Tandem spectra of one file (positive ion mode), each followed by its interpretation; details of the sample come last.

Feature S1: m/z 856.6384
mz:171.138, int:28
mz:184.074, int:22
mz:199.169, int:999, annotation:C12H23O2+
mz:227.201, int:950, annotation:C14H27O2+
mz:769.473, int:69
C44H90NO14+; most likely C44H86O14 as [M+NH4]+. No structure assigned. (p = 0.75). Retention time: 1746 s.
Ranked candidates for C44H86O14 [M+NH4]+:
CCCCCCCCCCCC(=O)OCCOCCOCCOCCOCCOCCOCCOCCOCCOCCOCCOC(=O)CCCCCCCCC: 0.45
none of these: 0.55

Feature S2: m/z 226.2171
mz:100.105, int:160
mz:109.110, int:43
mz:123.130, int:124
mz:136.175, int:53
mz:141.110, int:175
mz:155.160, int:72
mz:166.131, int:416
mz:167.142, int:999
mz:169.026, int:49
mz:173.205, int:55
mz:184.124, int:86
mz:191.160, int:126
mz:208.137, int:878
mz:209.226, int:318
Tentative composition C14H28NO+. A better scan would help confirm this. Much of the strong signal is not assigned to this ion. Retention time: 1749 s.

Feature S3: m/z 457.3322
mz:109.102, int:172, annotation:C8H13+
mz:139.076, int:132, annotation:C8H11O2+
mz:151.148, int:172, annotation:C11H19+
mz:167.143, int:128, annotation:C11H19O+
mz:194.083, int:121
mz:195.138, int:999, annotation:C12H19O2+
mz:197.107, int:109
mz:211.110, int:398
mz:246.103, int:120
mz:247.111, int:313, annotation:C18H15O+
mz:325.162, int:111
mz:401.223, int:282
mz:440.186, int:152
mz:457.333, int:393, annotation:C29H45O4+ (precursor)
Tentative composition C29H45O4+. A better scan would help confirm this. (p = 0.71). Retention time: 1754 s.

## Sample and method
Sample origin: Homo sapiens
Acquired on: LTQ Orbitrap Velos
Method: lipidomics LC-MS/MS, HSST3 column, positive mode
Material: primary lung fibroblasts
Time: 0 h
Treatment: icMERS-CoV infection
Data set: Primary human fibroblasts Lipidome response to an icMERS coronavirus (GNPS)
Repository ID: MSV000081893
